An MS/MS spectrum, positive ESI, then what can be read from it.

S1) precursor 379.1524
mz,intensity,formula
213.0891,100,
189.0517,46,C9H10NaO3+
379.1524,17,C21H24NaO5+ precursor
214.0907,13,
294.2568,9,
274.2337,9,
279.1767,9,
163.1043,8,
176.8148,8,
135.1129,8,
160.0960,8,
317.2608,8,
145.0979,7,
172.1274,7,
273.1800,7,
133.0640,7,
192.1116,7,
222.1576,7,
173.0935,7,C10H14NaO+
284.0397,7,
327.2360,7,
189.1164,6,
Annotation: Tentative composition C21H24NaO5+. Confidence 0.51. Retention 378 s.

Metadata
Organism or sample type: Cyanobacteria
Mass spectrometer: maXis
Preparation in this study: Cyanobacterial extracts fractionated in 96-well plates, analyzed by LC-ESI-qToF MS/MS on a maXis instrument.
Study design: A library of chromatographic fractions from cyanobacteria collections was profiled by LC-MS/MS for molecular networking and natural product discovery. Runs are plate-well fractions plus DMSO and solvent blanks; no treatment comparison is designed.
Method: LC-ESI-qToF MS/MS, maXis
Study: Cyanobacteria
Repository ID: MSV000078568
